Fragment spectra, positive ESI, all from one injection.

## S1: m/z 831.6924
283.2624; 1000 = C18H35O2+ | 284.2659; 205 | 311.2937; 942 = C20H39O2+ | 312.2971; 192
Result: Ion formula probably C48H95O10+. This ion alone may not settle the call. (p = 0.84). Observed at 600 s.

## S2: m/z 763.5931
171.1368; 1000 = C10H19O2+ | 172.1411; 113 | 227.1992; 93 = C14H27O2+ | 255.2320; 56 = C16H31O2+ | 283.2636; 47 = C18H35O2+ | 311.2942; 828 = C20H39O2+ | 312.2962; 176
Result: Ion formula probably C42H83O11+. This ion alone may not settle the call. (p = 0.79). Observed at 474 s.

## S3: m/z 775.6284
227.2003; 1000 = C14H27O2+ | 228.2041; 104 | 255.2316; 366 = C16H31O2+ | 256.2359; 57 | 283.2633; 372 = C18H35O2+ | 284.2670; 56 | 311.2940; 913 = C20H39O2+ | 312.2982; 213
Result: Ion formula probably C44H87O10+. This ion alone may not settle the call. (p = 0.86). Observed at 538 s.

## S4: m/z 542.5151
81.0695; 136 = C6H9+ | 83.0855; 75 = C6H11+ | 85.1033; 92 | 123.1206; 69 | 240.2675; 106 = C16H34N+ | 252.2701; 187 | 254.2460; 171 = C16H32NO+ | 270.2797; 183 = C17H36NO+ | 284.2984; 66 | 288.2899; 136 = C17H38NO2+ | 506.5006; 132 | 524.5044; 1000 = C33H66NO3+ loss of H2O | 525.5047; 271 | 526.5147; 168 | 539.4365; 65 | 540.4175; 69 | 540.5371; 151 | 542.5141; 490 = C33H68NO4+ (precursor)
Result: C33H68NO4+; most likely C33H67NO4 as [M+H]+. No structure assigned. Class: Sphingolipids. (p = 0.95). Observed at 472 s.

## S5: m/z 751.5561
199.1687; 987 = C12H23O2+ | 200.1713; 112 | 227.2000; 1000 = C14H27O2+ | 228.2035; 139
Result: Ion formula probably C40H79O12+. This ion alone may not settle the call. (p = 0.88). Observed at 399 s.

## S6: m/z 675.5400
227.2004; 972 = C14H27O2+ | 228.2047; 132 | 255.2318; 1000 = C16H31O2+ | 256.2353; 145
Result: Ion formula probably C38H75O9+. This ion alone may not settle the call. (p = 0.89). Observed at 485 s.

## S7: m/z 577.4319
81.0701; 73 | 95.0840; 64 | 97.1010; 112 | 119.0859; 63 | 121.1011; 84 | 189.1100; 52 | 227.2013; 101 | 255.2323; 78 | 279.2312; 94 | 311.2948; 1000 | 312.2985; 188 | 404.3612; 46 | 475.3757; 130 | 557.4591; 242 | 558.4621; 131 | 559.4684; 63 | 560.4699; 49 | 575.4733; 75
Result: Fragments with one fitting formula: 121.1011 C9H13+, 119.0859 C9H11+, 97.1010 C7H13+, 81.0701 C6H9+. Observed at 412 s.

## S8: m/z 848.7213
283.2634; 979 = C18H35O2+ | 284.2674; 122 | 311.2947; 1000 = C20H39O2+ | 312.2972; 190 | 848.7205; 667 = C48H98NO10+ (precursor)
Result: [M+NH4]+ of C48H94O10; a weak lead is CCCCCCCCCCCCCCCCCC(=O)OCCOCCOCCOCCOCCOCCOCCOC(=O)CCCCCCCCCCCCCCC or something close to it. Class: Glycerolipids. (p = 0.53). Observed at 597 s.
Candidates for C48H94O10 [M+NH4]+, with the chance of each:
  CCCCCCCCCCCCCCCCCC(=O)OCCOCCOCCOCCOCCOCCOCCOC(=O)CCCCCCCCCCCCCCC (0.44)
  other (0.56)

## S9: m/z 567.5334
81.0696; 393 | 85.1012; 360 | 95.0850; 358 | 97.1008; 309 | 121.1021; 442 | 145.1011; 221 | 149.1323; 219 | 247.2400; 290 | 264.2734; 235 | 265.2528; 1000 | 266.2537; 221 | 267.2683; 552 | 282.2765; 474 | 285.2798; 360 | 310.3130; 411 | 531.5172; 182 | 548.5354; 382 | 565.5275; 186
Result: Ion formula probably C36H71O4+. Observed at 539 s.

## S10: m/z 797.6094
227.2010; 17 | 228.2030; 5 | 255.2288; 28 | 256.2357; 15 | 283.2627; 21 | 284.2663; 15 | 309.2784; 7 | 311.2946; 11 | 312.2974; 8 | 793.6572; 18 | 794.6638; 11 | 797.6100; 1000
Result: Ion formula probably C44H86NaO10+. This ion alone may not settle the call. Observed at 536 s.

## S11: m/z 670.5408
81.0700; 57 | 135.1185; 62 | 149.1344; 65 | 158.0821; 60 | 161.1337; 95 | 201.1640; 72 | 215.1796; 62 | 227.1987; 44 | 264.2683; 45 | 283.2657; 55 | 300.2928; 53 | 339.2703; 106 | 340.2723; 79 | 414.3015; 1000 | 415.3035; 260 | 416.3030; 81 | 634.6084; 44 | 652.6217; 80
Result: Ion formula probably C42H72NO5+. Observed at 516 s.

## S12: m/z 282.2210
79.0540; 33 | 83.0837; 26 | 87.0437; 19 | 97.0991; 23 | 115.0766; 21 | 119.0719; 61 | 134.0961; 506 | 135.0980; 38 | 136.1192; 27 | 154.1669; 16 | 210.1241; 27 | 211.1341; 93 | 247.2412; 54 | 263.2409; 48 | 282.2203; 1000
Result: Ranked ion formulas (unconfirmed): C20H28N+ (44% of fragment height). Top candidate: [M+H]+ of C20H27N. If C20H28N+: fragments: 134.0961 C9H12N+, 79.0540 C6H7+. Observed at 396 s.

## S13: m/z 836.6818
227.2007; 1000 = C14H27O2+ | 228.2029; 111 | 255.2316; 359 = C16H31O2+ | 256.2345; 65 | 283.2631; 345 = C18H35O2+ | 284.2666; 76 | 311.2943; 940 = C20H39O2+ | 312.2956; 184 | 836.6818; 708 = C46H94NO11+ (precursor)
Result: [M+NH4]+ of C46H90O11; a weak lead is CCCCCCCCCCCCCCCCCC(=O)OCCOCCOCCOCCOCCOCCOCCOCCOC(=O)CCCCCCCCCCC or something close to it. (p = 0.52). Observed at 530 s.
Candidates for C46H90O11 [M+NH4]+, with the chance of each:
  CCCCCCCCCCCCCCCCCC(=O)OCCOCCOCCOCCOCCOCCOCCOCCOC(=O)CCCCCCCCCCC (0.52)
  other (0.48)

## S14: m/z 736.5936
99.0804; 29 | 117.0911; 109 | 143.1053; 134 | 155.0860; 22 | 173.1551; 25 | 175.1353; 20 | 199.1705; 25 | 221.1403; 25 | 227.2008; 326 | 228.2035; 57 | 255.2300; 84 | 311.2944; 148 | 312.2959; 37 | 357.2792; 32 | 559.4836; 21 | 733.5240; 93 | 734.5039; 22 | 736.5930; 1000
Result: Fragments with one fitting formula: 155.0860 C12H11+, 117.0911 C6H13O2+, 99.0804 C6H11O+. Observed at 449 s.

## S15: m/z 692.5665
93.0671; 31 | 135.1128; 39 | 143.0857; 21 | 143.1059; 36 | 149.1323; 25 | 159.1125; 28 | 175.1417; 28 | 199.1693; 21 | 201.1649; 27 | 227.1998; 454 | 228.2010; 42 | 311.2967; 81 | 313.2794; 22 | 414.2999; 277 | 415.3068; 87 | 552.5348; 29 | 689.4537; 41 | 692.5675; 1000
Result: Fragments with one fitting formula: 159.1125 C7H15N2O2+, 149.1323 C11H17+, 135.1128 C5H15N2O2+. Observed at 457 s.

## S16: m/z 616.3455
184.0338; 33 | 225.0138; 58 | 243.0264; 139 = C6H12O8P+ | 286.0681; 1000 = C8H17NO8P+ | 287.0735; 35 | 313.2748; 54 | 598.3445; 42 | 616.3488; 72 = C27H55NO12P+ (precursor)
Result: C27H55NO12P+; most likely C27H54NO12P as [M+H]+. No structure assigned. Class: Glycerophospholipids. (p = 0.75). Observed at 603 s.

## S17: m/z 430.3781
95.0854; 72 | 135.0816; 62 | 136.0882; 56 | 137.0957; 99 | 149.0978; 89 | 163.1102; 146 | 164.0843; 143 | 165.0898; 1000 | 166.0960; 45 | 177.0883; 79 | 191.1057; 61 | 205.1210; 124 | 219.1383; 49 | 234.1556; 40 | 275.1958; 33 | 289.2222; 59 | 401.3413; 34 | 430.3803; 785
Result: Ion formula probably C29H49O2+. What was isolated is the M+1 isotope of that ion. (p = 0.70). Observed at 543 s.

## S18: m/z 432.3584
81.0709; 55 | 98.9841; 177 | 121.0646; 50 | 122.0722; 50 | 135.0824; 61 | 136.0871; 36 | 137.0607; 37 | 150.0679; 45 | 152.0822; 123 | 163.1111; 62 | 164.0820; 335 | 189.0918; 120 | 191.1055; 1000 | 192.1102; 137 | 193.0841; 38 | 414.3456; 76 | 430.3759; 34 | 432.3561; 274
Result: Ranked ion formulas (unconfirmed): C26H46N3O2+ (61% of fragment height); C24H51NO3P+ (56% of fragment height). Top candidate: [M+H]+ of C26H45N3O2. If C26H46N3O2+: fragment formulas: 414.3456 C26H44N3O+, 191.1055 C12H15O2+, 164.0820 C8H10N3O+, 163.1111 C11H15O+, 152.0822 C7H10N3O+, 121.0646 C8H9O+. Observed at 450 s.

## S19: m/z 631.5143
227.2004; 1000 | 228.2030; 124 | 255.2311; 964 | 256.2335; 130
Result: Ranked ion formulas (unconfirmed): C36H71O8+ (66% of fragment height). Top candidate: [M+H]+ of C36H70O8. If C36H71O8+: main product ions: 255.2311 C16H31O2+, 227.2004 C14H27O2+. Observed at 495 s.

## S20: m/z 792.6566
227.2002; 550 = C14H27O2+ | 228.2021; 59 | 255.2306; 1000 = C16H31O2+ | 256.2346; 135 | 283.2622; 857 = C18H35O2+ | 284.2642; 161 | 311.2928; 563 = C20H39O2+ | 312.2955; 148 | 792.6526; 578 = C44H90NO10+ (precursor)
Result: [M+NH4]+ of C44H86O10; a weak lead is CCCCCCCCCCCCCCCCCC(=O)OCCOCCOCCOCCOCCOCCOCCOC(=O)CCCCCCCCCCC or something close to it. Class: Glycerolipids. (p = 0.58). Observed at 536 s.
Candidates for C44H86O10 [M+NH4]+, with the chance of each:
  CCCCCCCCCCCCCCCCCC(=O)OCCOCCOCCOCCOCCOCCOCCOC(=O)CCCCCCCCCCC (0.58)
  other (0.42)

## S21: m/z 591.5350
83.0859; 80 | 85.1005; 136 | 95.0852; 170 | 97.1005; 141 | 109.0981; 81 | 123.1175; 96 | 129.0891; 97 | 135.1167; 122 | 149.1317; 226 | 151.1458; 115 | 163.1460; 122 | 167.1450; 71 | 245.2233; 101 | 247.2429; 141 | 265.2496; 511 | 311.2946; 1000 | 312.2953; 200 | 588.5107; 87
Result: Fragments with one fitting formula: 149.1317 C11H17+, 135.1167 C10H15+, 97.1005 C7H13+, 95.0852 C7H11+, 85.1005 C6H13+, 83.0859 C6H11+. Observed at 533 s.

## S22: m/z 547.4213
171.1371; 966 = C10H19O2+ | 172.1438; 50 | 227.2003; 1000 = C14H27O2+ | 228.2026; 118
Result: [M+H]+ of C30H58O8; a weak lead is CCCCCCCCCCCC(=O)OCCOCCOCCOCCOCCOC(=O)CCCCCCC or something close to it. Class: Glycerolipids. (p = 0.70). Observed at 403 s.
Candidates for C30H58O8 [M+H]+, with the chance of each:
  CCCCCCCCCCCC(=O)OCCOCCOCCOCCOCCOC(=O)CCCCCCC (0.70)
  CCCCCCCCCCCC(=O)OCCOCCOCCOCCOCCOC(=O)C(CC)CCCC (0.08)
  other (0.22)

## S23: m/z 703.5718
227.2004; 1000 = C14H27O2+ | 228.2036; 112 | 255.2317; 904 = C16H31O2+ | 256.2347; 161 | 283.2634; 933 = C18H35O2+ | 284.2665; 156
Result: [M+H]+ of C40H78O9; probably CCCCCCCCCCCCCCCC(=O)OCCOCCOCCOCCOCCOCCOC(=O)CCCCCCCCCCC or a near isomer. (p = 0.72). Observed at 515 s.

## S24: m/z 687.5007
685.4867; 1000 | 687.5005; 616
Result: C36H72NaO10+; most likely C36H72O10 as [M+Na]+. No structure assigned. Observed at 414 s.

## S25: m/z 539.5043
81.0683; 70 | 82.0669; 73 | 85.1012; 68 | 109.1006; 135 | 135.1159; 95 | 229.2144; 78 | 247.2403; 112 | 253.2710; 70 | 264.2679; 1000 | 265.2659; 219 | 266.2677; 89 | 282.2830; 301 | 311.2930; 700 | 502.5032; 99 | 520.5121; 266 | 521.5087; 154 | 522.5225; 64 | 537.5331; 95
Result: Ion formula probably C34H67O4+. Much of the strong signal is not assigned to this ion. Observed at 534 s.

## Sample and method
Organism: Homo sapiens
Instrument: maXis
Preparation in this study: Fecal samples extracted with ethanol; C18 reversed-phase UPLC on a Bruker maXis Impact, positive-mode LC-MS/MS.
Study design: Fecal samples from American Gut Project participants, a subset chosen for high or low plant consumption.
Material: feces
Extract: ethanol
Method: C18 RP-UPLC, Bruker maXis Impact, positive mode
Dataset: AGP high/low plant consumption subset
Tags: fecal, human
